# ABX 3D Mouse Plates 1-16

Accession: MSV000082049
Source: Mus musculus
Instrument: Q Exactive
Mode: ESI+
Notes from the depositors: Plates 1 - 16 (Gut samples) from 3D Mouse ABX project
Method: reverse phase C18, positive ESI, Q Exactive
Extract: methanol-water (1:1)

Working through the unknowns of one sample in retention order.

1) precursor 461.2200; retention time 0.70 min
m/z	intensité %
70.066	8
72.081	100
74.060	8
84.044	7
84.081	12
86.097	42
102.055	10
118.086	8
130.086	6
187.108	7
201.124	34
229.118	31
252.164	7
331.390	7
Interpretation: Low-mass fragments fit 118.086 C5H12NO2+, 102.055 C4H8NO2+, 86.097 C5H12N+, 84.081 C5H10N+, 84.044 C4H6NO+, 74.060 C3H8NO+, 72.081 C4H10N+, 70.066 C4H8N+.

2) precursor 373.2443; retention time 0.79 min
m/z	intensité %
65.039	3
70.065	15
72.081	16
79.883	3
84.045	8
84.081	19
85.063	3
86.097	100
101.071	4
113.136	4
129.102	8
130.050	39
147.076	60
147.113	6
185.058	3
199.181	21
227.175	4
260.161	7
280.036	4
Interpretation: Tentatively Ile-Ile-Gln, CCC(C)C(N)C(=O)NC(C(=O)NC(CCC(N)=O)C(=O)O)C(C)CC or a related isomer (C17H32N4O5, [M+H]+).
Structure candidates for C17H32N4O5 [M+H]+, most likely first: Ile-Ile-Gln, CCC(C)C(N)C(=O)NC(C(=O)NC(CCC(N)=O)C(=O)O)C(C)CC: 0.12; Ile-Leu-Gln, CCC(C)C(N)C(=O)NC(CC(C)C)C(=O)NC(CCC(N)=O)C(=O)O: 0.04; Leu-Leu-Gln, CC(C)CC(N)C(=O)NC(CC(C)C)C(=O)NC(CCC(N)=O)C(=O)O: 0.03; none of these: 0.81
Assigned peaks: m/z 70.065 C4H8N+; m/z 72.081 C4H10N+; m/z 84.045 C4H6NO+; m/z 84.081 C5H10N+; m/z 86.097 C5H12N+; m/z 129.102 C6H13N2O+; m/z 130.050 C5H8NO3+; m/z 147.076 C5H11N2O3+; m/z 147.113 C6H15N2O2+; m/z 199.181 C11H23N2O+; m/z 227.175 C12H23N2O2+; m/z 260.161 C11H22N3O4+

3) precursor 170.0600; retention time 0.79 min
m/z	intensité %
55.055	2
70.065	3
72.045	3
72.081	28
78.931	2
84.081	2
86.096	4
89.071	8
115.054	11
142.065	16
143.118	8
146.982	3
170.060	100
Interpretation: Ion formula C11H8NO+; adduct and structure open.

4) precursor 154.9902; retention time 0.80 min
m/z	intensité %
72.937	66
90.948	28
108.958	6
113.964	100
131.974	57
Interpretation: Likely inorganic or metal-containing ion.

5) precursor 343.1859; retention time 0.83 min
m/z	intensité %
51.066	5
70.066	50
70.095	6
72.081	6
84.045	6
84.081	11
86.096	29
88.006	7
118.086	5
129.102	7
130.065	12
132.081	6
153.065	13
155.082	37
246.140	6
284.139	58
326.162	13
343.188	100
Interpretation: C17H23N6O2+; most likely C17H22N6O2 as [M+H]+. No structure assigned.
Structure candidates for C17H22N6O2 [M+H]+, most likely first: NC(N)=NCCCC1NC(=O)C(Cc2c[nH]c3ccccc23)NC1=O: 0.40; none of these: 0.60
Assigned peaks: m/z 70.066 C4H8N+; m/z 72.081 C4H10N+; m/z 84.045 C4H6NO+; m/z 84.081 C5H10N+; m/z 86.096 C5H12N+; m/z 118.086 C5H12NO2+; m/z 129.102 C6H13N2O+; m/z 130.065 C9H8N+; m/z 132.081 C9H10N+; m/z 153.065 C7H9N2O2+; m/z 155.082 C7H11N2O2+; m/z 284.139 C16H18N3O2+; m/z 326.162 C17H20N5O2+; m/z 343.188 precursor

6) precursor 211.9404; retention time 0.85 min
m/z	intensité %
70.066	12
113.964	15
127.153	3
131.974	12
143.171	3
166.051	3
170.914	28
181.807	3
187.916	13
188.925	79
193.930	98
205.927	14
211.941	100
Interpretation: Likely inorganic or metal-containing ion.

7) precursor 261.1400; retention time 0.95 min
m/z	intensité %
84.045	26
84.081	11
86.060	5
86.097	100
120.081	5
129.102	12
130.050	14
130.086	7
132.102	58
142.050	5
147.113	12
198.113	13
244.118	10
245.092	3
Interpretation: Low-mass fragments fit 147.113 C6H15N2O2+, 86.097 C5H12N+, 84.081 C5H10N+, 84.045 C4H6NO+.

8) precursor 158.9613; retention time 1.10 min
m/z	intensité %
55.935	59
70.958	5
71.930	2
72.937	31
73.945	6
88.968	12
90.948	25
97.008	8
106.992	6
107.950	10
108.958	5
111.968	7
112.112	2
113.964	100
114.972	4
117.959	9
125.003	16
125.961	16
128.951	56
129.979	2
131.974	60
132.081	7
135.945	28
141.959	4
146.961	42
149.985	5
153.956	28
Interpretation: Likely inorganic or metal-containing ion.

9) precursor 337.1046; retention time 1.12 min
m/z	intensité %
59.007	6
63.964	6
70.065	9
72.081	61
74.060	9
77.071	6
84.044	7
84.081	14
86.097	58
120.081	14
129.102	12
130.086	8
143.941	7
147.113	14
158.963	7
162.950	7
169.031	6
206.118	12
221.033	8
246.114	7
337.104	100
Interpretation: Low-mass fragments fit 147.113 C6H15N2O2+, 129.102 C6H13N2O+, 120.081 C8H10N+, 86.097 C5H12N+, 84.081 C5H10N+, 84.044 C4H6NO+, 77.071 C2H9N2O+, 74.060 C3H8NO+, 72.081 C4H10N+, 70.065 C4H8N+.

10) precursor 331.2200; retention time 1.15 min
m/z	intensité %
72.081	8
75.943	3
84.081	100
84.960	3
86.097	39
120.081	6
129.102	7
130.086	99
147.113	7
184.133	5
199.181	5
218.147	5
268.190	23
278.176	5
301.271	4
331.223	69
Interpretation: Low-mass fragments fit 147.113 C6H15N2O2+, 130.086 C6H12NO2+, 120.081 C8H10N+, 86.097 C5H12N+, 84.081 C5H10N+, 72.081 C4H10N+.

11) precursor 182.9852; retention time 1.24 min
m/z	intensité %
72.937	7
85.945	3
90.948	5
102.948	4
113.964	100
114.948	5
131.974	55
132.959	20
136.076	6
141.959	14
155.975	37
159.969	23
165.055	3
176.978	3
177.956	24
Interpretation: Likely inorganic or metal-containing ion.

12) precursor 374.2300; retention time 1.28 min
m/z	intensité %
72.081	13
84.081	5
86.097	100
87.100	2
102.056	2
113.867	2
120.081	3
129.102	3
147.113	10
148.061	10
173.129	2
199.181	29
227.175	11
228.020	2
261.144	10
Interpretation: Tentatively Ile-Ile-Glu, CCC(C)C(N)C(=O)NC(C(=O)NC(CCC(=O)O)C(=O)O)C(C)CC or a related isomer (C17H31N3O6, [M+H]+).
Structure candidates for C17H31N3O6 [M+H]+, most likely first: Ile-Ile-Glu, CCC(C)C(N)C(=O)NC(C(=O)NC(CCC(=O)O)C(=O)O)C(C)CC: 0.16; Leu-Leu-Glu, CC(C)CC(N)C(=O)NC(CC(C)C)C(=O)NC(CCC(=O)O)C(=O)O: 0.10; Ile-Leu-Glu, CCC(C)C(N)C(=O)NC(CC(C)C)C(=O)NC(CCC(=O)O)C(=O)O: 0.07; Leu-Ile-Glu, CCC(C)C(NC(=O)C(N)CC(C)C)C(=O)NC(CCC(=O)O)C(=O)O: 0.05; none of these: 0.62
Assigned peaks: m/z 72.081 C4H10N+; m/z 84.081 C5H10N+; m/z 86.097 C5H12N+; m/z 147.113 C6H15N2O2+; m/z 148.061 C5H10NO4+; m/z 199.181 C11H23N2O+; m/z 227.175 C12H23N2O2+; m/z 261.144 C11H21N2O5+

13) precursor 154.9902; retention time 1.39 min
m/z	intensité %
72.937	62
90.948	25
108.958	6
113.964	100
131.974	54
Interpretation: Likely inorganic or metal-containing ion.

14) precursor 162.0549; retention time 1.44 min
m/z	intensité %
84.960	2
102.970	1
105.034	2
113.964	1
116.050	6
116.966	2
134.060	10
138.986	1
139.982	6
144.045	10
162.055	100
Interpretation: C9H8NO2+; most likely C9H7NO2 as [M+H]+. No structure assigned.
Structure candidates for C9H7NO2 [M+H]+, most likely first: 2,4-Quinolinediol, Oc1cc(O)c2ccccc2n1: 0.13; 2,3-dihydroisoquinoline-1,4-dione, O=C1CNC(=O)c2ccccc21: 0.04; quinoline-2,6-diol, Oc1ccc2nc(O)ccc2c1: 0.03; 1,2-dihydroisoquinoline-3,4-dione, O=C1NCc2ccccc2C1=O: 0.03; none of these: 0.77
Assigned peaks: m/z 105.034 C7H5O+; m/z 116.050 C8H6N+; m/z 134.060 C8H8NO+; m/z 144.045 C9H6NO+; m/z 162.055 precursor

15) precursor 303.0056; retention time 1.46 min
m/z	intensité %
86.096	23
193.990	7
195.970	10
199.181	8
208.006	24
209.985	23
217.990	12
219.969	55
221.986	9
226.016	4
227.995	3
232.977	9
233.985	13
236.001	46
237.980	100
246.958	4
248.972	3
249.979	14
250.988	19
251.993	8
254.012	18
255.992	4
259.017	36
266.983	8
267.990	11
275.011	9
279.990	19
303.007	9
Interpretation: Likely iron adduct ion: FeC12H11N2O4+.
